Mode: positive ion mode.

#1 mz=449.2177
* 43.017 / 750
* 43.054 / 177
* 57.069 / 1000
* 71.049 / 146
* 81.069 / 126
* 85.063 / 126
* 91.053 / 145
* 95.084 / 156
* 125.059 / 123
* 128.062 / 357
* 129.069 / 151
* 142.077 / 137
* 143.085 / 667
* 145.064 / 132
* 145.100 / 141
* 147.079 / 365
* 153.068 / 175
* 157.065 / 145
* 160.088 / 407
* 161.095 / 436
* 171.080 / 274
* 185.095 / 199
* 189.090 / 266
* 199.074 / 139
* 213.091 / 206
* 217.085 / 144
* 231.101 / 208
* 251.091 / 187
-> Ion formula probably C24H33O8+. (p = 0.64). Retention 194 s.
Peak assignments: 43.017 = C2H3O+; 43.054 = C3H7+; 57.069 = C4H9+; 71.049 = C4H7O+; 81.069 = C6H9+; 85.063 = C5H9O+; 91.053 = C7H7+; 95.084 = C7H11+; 125.059 = C7H9O2+; 128.062 = C10H8+•; 129.069 = C10H9+; 142.077 = C11H10+•; 143.085 = C11H11+; 145.064 = C10H9O+; 145.100 = C11H13+; 147.079 = C10H11O+; 157.065 = C11H9O+; 160.088 = C11H12O+•; 161.095 = C11H13O+; 171.080 = C12H11O+; 185.095 = C13H13O+; 189.090 = C12H13O2+; 199.074 = C13H11O2+; 213.091 = C14H13O2+; 217.085 = C13H13O3+; 231.101 = C14H15O3+; 251.091 = C13H15O5+ (loss of C11H18O3)

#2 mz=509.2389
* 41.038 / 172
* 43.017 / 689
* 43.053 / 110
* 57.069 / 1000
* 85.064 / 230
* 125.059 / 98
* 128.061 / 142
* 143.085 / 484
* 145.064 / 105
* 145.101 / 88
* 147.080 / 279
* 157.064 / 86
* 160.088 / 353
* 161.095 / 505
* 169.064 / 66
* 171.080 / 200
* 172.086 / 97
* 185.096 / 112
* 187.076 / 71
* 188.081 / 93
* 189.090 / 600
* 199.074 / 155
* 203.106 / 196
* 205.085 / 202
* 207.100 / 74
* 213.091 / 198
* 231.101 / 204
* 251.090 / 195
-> Ion formula probably C26H37O10+. (p = 0.86). Retention 195 s.
Peak assignments: 41.038 = C3H5+; 43.017 = C2H3O+; 43.053 = C3H7+; 57.069 = C4H9+; 85.064 = C5H9O+; 125.059 = C7H9O2+; 128.061 = C10H8+•; 143.085 = C11H11+; 145.064 = C10H9O+; 145.101 = C11H13+; 147.080 = C10H11O+; 157.064 = C11H9O+; 160.088 = C11H12O+•; 161.095 = C11H13O+; 169.064 = C12H9O+; 171.080 = C12H11O+; 185.096 = C13H13O+; 187.076 = C12H11O2+; 189.090 = C12H13O2+; 199.074 = C13H11O2+; 203.106 = C13H15O2+; 205.085 = C12H13O3+; 207.100 = C12H15O3+; 213.091 = C14H13O2+; 231.101 = C14H15O3+; 251.090 = C13H15O5+

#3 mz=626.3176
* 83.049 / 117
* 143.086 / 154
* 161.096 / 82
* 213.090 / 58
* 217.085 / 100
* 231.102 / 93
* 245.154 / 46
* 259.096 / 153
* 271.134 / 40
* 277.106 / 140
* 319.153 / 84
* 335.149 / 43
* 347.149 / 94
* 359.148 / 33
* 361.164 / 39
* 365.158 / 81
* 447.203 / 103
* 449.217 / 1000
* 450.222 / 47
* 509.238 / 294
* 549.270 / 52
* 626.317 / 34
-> [M+NH4]+ of C31H44O12; a weak lead is CC=C(C)C(=O)OC1C(C)=C2C(C1OC(=O)CCCC)C(C)(OC(C)=O)CC(OC(=O)CCC)C1(O)C2OC(=O)C1(C)O or something close to it. (p = 0.51). Retention 195 s.
Possible structures for C31H44O12 [M+NH4]+ (probability): CC=C(C)C(=O)OC1C(C)=C2C(C1OC(=O)CC(C)C)C(C)(OC(C)=O)CC(OC(=O)CCC)C1(O)C2OC(=O)C1(C)O, p=0.09; CC=C(C)C(=O)OC1C(C)=C2C(C1OC(=O)CCCC)C(C)(OC(C)=O)CC(OC(=O)CCC)C1(O)C2OC(=O)C1(C)O, p=0.05; other, p=0.86
Peak assignments: 83.049 = C5H7O+; 143.086 = C11H11+; 161.096 = C11H13O+; 213.090 = C14H13O2+; 217.085 = C13H13O3+; 231.102 = C14H15O3+; 245.154 = C16H21O2+; 259.096 = C15H15O4+; 271.134 = C17H19O3+; 277.106 = C15H17O5+; 319.153 = C18H23O5+; 335.149 = C18H23O6+; 347.149 = C19H23O6+; 365.158 = C19H25O7+; 447.203 = C24H31O8+ (loss of C7H17NO4); 449.217 = C24H33O8+ (loss of C7H15NO4); 509.238 = C26H37O10+ (loss of C5H11NO2); 549.270 = C29H41O10+ (loss of C2H7NO2); 626.317 = C31H48NO12+ precursor

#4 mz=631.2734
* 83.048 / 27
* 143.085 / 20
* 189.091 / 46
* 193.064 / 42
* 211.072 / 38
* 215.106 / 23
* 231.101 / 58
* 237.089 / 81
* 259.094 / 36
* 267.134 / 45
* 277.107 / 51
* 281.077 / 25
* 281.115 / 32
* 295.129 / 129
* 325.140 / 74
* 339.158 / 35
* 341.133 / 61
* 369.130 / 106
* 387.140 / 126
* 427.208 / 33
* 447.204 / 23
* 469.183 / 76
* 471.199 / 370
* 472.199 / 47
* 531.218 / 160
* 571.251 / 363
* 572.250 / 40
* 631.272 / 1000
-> [M+Na]+ of C31H44O12; a weak lead is CC=C(C)C(=O)OC1C(C)=C2C(C1OC(=O)CC(C)C)C(C)(OC(C)=O)CC(OC(=O)CCC)C1(O)C2OC(=O)C1(C)O or something close to it. Likely class: Carboxylic acids and derivatives. (p = 0.51). Retention 196 s.
Possible structures for C31H44O12 [M+Na]+ (probability): CC=C(C)C(=O)OC1C(C)=C2C(C1OC(=O)CC(C)C)C(C)(OC(C)=O)CC(OC(=O)CCC)C1(O)C2OC(=O)C1(C)O, p=0.13; CC=C(C)C(=O)OC1C(C)=C2C(C1OC(=O)CCCC)C(C)(OC(C)=O)CC(OC(=O)CCC)C1(O)C2OC(=O)C1(C)O, p=0.07; CC=C(C)C(=O)OC1C(C)=C2C(C1OC(=O)CCC)C(C)(OC(C)=O)CC(OC(=O)C(C)CC)C1(O)C2OC(=O)C1(C)O (in silico), p=0.05; other, p=0.75
Peak assignments: 83.048 = C5H7O+; 143.085 = C11H11+; 189.091 = C12H13O2+; 193.064 = C14H9O+; 211.072 = C12H12NaO2+; 215.106 = C14H15O2+; 231.101 = C14H15O3+; 267.134 = C16H20NaO2+; 277.107 = C15H17O5+; 281.077 = C15H14NaO4+; 295.129 = C17H20NaO3+; 325.140 = C18H22NaO4+; 387.140 = C19H24NaO7+; 469.183 = C24H30NaO8+ (loss of C7H14O4); 571.251 = C29H40NaO10+ (loss of C2H4O2); 631.272 = C31H44NaO12+ precursor

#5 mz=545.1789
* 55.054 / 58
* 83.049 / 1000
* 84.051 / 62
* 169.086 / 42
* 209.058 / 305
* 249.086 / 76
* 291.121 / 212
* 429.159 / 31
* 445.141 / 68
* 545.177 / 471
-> Likely Neohelmanthicin A, CC=C(C)C(=O)OC(c1cc(OC)c2c(c1)OCO2)C(C)OC(=O)C(C)(O)C(C)OC(=O)C(C)=CC (C26H34O10, [M+K]+). (p = 0.70). Retention 200 s.
Possible structures for C26H34O10 [M+K]+ (probability): Neohelmanthicin A, CC=C(C)C(=O)OC(c1cc(OC)c2c(c1)OCO2)C(C)OC(=O)C(C)(O)C(C)OC(=O)C(C)=CC, p=0.70; other, p=0.30
Peak assignments: 55.054 = C4H7+ from *C(C)=CC; 83.049 = C5H7O+ from *C(=O)C(C)=CC; 169.086 = C9H13O3+; 249.086 = C12H18KO3+; 445.141 = C25H26KO5+ (loss of CH8O5); 545.177 = C26H34KO10+ precursor

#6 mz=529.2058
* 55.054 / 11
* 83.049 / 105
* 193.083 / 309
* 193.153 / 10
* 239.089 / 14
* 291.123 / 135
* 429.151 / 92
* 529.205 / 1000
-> Likely Neohelmanthicin A, CC=C(C)C(=O)OC(c1cc(OC)c2c(c1)OCO2)C(C)OC(=O)C(C)(O)C(C)OC(=O)C(C)=CC (C26H34O10, [M+Na]+). (p = 0.73). Retention 204 s.
Possible structures for C26H34O10 [M+Na]+ (probability): Neohelmanthicin A, CC=C(C)C(=O)OC(c1cc(OC)c2c(c1)OCO2)C(C)OC(=O)C(C)(O)C(C)OC(=O)C(C)=CC, p=0.73; CC=C(C)C(=O)OC(c1cc(OC)c2c(c1)OCO2)C(C)OC(=O)C(C)(OC(=O)C(C)=CC)C(C)O, p=0.03; other, p=0.24
Peak assignments: 83.049 = C5H7O+ from *C(=O)C(C)=CC; 193.083 = C9H14NaO3+; 291.123 = C16H19O5+ from *C(C)C(OC(=O)C(C)=CC)c1cc(OC)c2c(c1)OCO2; 529.205 = C26H34NaO10+ precursor

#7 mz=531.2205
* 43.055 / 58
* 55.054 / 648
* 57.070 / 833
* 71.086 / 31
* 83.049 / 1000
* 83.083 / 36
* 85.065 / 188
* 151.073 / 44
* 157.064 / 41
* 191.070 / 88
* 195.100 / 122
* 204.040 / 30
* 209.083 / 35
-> [M+Na]+ of C26H36O10; a weak lead is CC=C(C)C(=O)OC(c1cc(OC)c2c(c1)OCO2)C(C)OC(=O)C(C)(O)C(C)OC(=O)CC(C)C or something close to it. (p = 0.52). Retention 206 s.
Possible structures for C26H36O10 [M+Na]+ (probability): CC=C(C)C(=O)OC(c1cc(OC)c2c(c1)OCO2)C(C)OC(=O)C(C)(O)C(C)OC(=O)CC(C)C, p=0.34; CC=C(C)C(=O)OC(c1cc(OC)c2c(c1)OCO2)C(C)OC(=O)C(C)(O)C(C)OC(=O)C(C)CC, p=0.15; COc1cc(C(OC(=O)C=C(C)C)C(C)OC(=O)C(C)(O)C(C)OC(=O)CC(C)C)cc2c1OCO2, p=0.05; other, p=0.46
Peak assignments: 43.055 = C3H7+; 55.054 = C4H7+; 57.070 = C4H9+; 83.049 = C5H7O+; 85.065 = C5H9O+; 151.073 = C7H12NaO2+; 157.064 = C11H9O+; 191.070 = C11H11O3+

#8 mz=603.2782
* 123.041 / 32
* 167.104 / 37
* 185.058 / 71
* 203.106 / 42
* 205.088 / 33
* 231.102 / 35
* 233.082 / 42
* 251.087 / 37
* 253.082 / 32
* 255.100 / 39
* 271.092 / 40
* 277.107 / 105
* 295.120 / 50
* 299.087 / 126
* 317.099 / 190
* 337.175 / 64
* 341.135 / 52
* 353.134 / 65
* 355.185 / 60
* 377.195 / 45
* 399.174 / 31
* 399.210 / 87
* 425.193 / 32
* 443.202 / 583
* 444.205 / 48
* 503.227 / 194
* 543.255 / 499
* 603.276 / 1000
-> Tentatively CC=C(C)C(=O)OC1C(C)=C2C(C1OC(=O)CCCCCCC)C(C)(OC(C)=O)CC(O)C1(O)C2OC(=O)C1(C)O (C30H44O11, [M+Na]+). (p = 0.57). Retention 207 s.
Possible structures for C30H44O11 [M+Na]+ (probability): CC=C(C)C(=O)OC1C(C)=C2C(C1OC(=O)CCCCCCC)C(C)(OC(C)=O)CC(O)C1(O)C2OC(=O)C1(C)O, p=0.57; CC=C(C)C(=O)OC1C(C)=C2C(C1OC(=O)CCCCCCC)C(C)(OC(C)=O)CC1OC(=O)C(C)(O)C1(O)C2O, p=0.07; other, p=0.36
Peak assignments: 123.041 = C5H8NaO2+; 167.104 = C8H16NaO2+; 185.058 = C12H9O2+; 203.106 = C13H15O2+; 231.102 = C14H15O3+; 233.082 = C13H13O4+; 251.087 = C11H16NaO5+; 253.082 = C14H14NaO3+; 271.092 = C14H16NaO4+; 277.107 = C15H17O5+; 299.087 = C15H16NaO5+; 337.175 = C20H26NaO3+; 353.134 = C19H22NaO5+; 355.185 = C20H28NaO4+; 377.195 = C21H29O6+; 399.174 = C21H28NaO6+; 399.210 = C22H32NaO5+; 425.193 = C23H30NaO6+ (loss of C7H14O5); 543.255 = C28H40NaO9+ (loss of C2H4O2); 603.276 = C30H44NaO11+ precursor

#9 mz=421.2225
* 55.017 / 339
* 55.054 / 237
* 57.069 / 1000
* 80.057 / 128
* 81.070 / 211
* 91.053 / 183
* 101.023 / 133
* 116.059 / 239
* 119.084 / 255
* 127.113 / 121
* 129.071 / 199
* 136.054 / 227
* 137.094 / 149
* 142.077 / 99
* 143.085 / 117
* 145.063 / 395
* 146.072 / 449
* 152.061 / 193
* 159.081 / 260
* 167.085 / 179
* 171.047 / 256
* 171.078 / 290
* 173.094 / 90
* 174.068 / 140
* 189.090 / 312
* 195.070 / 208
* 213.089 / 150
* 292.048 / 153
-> Ion formula probably C23H33O7+. This scan alone may not settle the call. (p = 0.80). Retention 207 s.
Peak assignments: 55.017 = C3H3O+; 55.054 = C4H7+; 57.069 = C4H9+; 81.070 = C6H9+; 91.053 = C7H7+; 101.023 = C4H5O3+; 143.085 = C11H11+; 145.063 = C10H9O+; 146.072 = C10H10O+•; 152.061 = C12H8+•; 159.081 = C11H11O+; 167.085 = C13H11+; 173.094 = C12H13O+; 174.068 = C11H10O2+•; 189.090 = C12H13O2+

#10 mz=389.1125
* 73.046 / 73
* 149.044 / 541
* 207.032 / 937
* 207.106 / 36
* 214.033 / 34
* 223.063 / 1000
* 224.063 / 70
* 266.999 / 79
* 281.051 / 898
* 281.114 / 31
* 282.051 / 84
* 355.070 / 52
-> Likely siloxane background ion. (p = 0.95). Retention 209 s.

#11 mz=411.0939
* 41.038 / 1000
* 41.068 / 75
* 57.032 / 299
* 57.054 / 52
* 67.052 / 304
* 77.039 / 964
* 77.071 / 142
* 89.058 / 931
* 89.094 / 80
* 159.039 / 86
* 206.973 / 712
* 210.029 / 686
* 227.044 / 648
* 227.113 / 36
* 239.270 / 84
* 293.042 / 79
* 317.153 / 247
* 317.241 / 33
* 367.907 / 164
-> Likely siloxane background ion. This scan alone may not settle the call. (p = 0.93). Retention 210 s.

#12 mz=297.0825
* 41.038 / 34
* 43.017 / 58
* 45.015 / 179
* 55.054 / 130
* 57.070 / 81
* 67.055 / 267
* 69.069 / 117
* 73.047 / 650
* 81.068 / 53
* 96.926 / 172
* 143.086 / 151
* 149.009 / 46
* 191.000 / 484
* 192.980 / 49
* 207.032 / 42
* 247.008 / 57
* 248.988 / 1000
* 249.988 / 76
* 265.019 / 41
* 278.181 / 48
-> Likely siloxane background ion. (p = 0.95). Retention 210 s.

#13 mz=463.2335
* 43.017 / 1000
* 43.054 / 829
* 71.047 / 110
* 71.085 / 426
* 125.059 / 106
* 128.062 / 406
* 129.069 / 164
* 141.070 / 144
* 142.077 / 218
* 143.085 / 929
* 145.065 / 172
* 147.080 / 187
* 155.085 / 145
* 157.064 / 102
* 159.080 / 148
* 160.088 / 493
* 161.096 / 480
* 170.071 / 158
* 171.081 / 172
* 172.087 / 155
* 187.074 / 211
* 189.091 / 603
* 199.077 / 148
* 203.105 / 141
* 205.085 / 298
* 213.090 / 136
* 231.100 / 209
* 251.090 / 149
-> Ion formula probably C25H35O8+. This scan alone may not settle the call. (p = 0.75). Retention 213 s.
Peak assignments: 43.017 = C2H3O+; 43.054 = C3H7+; 71.085 = C5H11+; 125.059 = C7H9O2+; 128.062 = C10H8+•; 129.069 = C10H9+; 141.070 = C11H9+; 142.077 = C11H10+•; 143.085 = C11H11+; 145.065 = C10H9O+; 147.080 = C10H11O+; 155.085 = C12H11+; 157.064 = C11H9O+; 159.080 = C11H11O+; 160.088 = C11H12O+•; 161.096 = C11H13O+; 170.071 = C12H10O+•; 171.081 = C12H11O+; 172.087 = C12H12O+•; 187.074 = C12H11O2+; 189.091 = C12H13O2+; 203.105 = C13H15O2+; 205.085 = C12H13O3+; 213.090 = C14H13O2+; 231.100 = C14H15O3+; 251.090 = C13H15O5+

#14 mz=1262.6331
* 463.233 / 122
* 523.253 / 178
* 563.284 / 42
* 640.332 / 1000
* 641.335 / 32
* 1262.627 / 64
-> Ion formula probably C64H96NO24+. This ion alone may not settle the call. Much of the strong signal is not assigned to this ion. Retention 214 s.

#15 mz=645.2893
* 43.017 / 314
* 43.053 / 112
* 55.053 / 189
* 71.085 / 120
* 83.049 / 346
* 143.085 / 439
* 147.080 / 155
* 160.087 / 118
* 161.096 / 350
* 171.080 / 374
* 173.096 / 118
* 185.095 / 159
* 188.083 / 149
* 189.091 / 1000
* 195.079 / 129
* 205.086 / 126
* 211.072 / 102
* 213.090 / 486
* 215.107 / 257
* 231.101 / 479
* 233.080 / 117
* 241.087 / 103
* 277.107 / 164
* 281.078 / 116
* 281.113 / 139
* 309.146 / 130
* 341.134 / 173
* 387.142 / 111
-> [M+Na]+ of C32H46O12; a weak lead is thapsigargicin, CC=C(C)C(=O)OC1C(C)=C2C(C1OC(=O)CCCCC)C(C)(OC(C)=O)CC(OC(=O)CCC)C1(O)C2OC(=O)C1(C)O or something close to it. This ion alone may not settle the call. (p = 0.51). Retention 216 s.
Peak assignments: 43.017 = C2H3O+; 43.053 = C3H7+; 55.053 = C4H7+; 71.085 = C5H11+; 83.049 = C5H7O+; 143.085 = C11H11+; 147.080 = C10H11O+; 160.087 = C11H12O+•; 161.096 = C11H13O+; 171.080 = C12H11O+; 173.096 = C12H13O+; 185.095 = C13H13O+; 188.083 = C12H12O2+•; 189.091 = C12H13O2+; 205.086 = C12H13O3+; 211.072 = C12H12NaO2+; 213.090 = C14H13O2+; 215.107 = C14H15O2+; 231.101 = C14H15O3+; 233.080 = C13H13O4+; 241.087 = C15H13O3+; 277.107 = C15H17O5+; 281.078 = C15H14NaO4+; 281.113 = C16H18NaO3+; 341.134 = C18H22NaO5+

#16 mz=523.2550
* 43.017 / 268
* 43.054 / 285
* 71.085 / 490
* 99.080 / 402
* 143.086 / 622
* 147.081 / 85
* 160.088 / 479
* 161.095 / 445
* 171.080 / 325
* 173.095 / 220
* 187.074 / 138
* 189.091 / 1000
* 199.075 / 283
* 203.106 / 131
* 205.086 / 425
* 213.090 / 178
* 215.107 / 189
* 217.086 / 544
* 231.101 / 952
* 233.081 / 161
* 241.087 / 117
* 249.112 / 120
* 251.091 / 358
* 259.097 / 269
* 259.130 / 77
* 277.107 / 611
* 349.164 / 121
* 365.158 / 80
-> Likely formula C27H38O10 ([M+H]+, ion C27H39O10+). (p = 0.70). Retention 218 s.
Peak assignments: 43.017 = C2H3O+; 43.054 = C3H7+; 71.085 = C5H11+; 99.080 = C6H11O+; 143.086 = C11H11+; 147.081 = C10H11O+; 160.088 = C11H12O+•; 161.095 = C11H13O+; 171.080 = C12H11O+; 173.095 = C12H13O+; 187.074 = C12H11O2+; 189.091 = C12H13O2+; 199.075 = C13H11O2+; 203.106 = C13H15O2+; 205.086 = C12H13O3+; 213.090 = C14H13O2+; 215.107 = C14H15O2+; 217.086 = C13H13O3+; 231.101 = C14H15O3+; 233.081 = C13H13O4+; 241.087 = C15H13O3+; 249.112 = C14H17O4+; 251.091 = C13H15O5+; 259.097 = C15H15O4+; 277.107 = C15H17O5+; 349.164 = C19H25O6+ (loss of C8H14O4); 365.158 = C19H25O7+ (loss of C8H14O3)

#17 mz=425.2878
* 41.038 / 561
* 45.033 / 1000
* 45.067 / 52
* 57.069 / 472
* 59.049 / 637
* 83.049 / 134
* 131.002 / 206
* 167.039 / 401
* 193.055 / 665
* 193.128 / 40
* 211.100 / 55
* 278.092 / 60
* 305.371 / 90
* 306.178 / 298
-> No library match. No confident formula. Small ions: 59.049 C3H7O+, 57.069 C4H9+, 45.033 C2H5O+, 41.038 C3H5+. Retention 220 s.

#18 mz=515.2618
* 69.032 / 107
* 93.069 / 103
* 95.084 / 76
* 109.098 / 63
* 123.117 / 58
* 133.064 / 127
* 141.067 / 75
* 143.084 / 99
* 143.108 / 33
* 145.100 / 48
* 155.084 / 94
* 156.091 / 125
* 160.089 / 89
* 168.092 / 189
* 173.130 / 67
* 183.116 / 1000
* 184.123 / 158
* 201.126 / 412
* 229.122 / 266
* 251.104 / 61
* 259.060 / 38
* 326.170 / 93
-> Ion formula probably C29H39O8+. This scan alone may not settle the call. (p = 0.67). Retention 222 s.
Peak assignments: 93.069 = C7H9+; 95.084 = C7H11+; 123.117 = C9H15+; 133.064 = C9H9O+; 145.100 = C11H13+; 155.084 = C12H11+; 168.092 = C13H12+•; 183.116 = C14H15+; 201.126 = C14H17O+; 229.122 = C15H17O2+; 251.104 = C17H15O2+

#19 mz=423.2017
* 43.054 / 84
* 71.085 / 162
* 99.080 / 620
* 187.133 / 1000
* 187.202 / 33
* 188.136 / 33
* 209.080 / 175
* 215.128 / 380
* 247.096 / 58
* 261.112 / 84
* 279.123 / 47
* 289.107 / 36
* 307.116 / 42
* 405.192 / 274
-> Ion formula probably C22H31O8+. This scan alone may not settle the call. (p = 0.75). Retention 224 s.
Peak assignments: 43.054 = C3H7+; 71.085 = C5H11+; 99.080 = C6H11O+; 187.133 = C10H19O3+; 209.080 = C11H13O4+; 215.128 = C11H19O4+; 247.096 = C14H15O4+ (loss of C8H16O4); 261.112 = C15H17O4+ (loss of C7H14O4); 279.123 = C15H19O5+ (loss of C7H12O3); 307.116 = C16H19O6+ (loss of C6H12O2); 405.192 = C22H29O7+ (loss of H2O)

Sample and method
Organism: Thapsia garganica
Preparation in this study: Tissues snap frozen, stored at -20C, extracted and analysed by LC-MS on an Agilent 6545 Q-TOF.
Title: Thapsia Chemical Defense
Keywords: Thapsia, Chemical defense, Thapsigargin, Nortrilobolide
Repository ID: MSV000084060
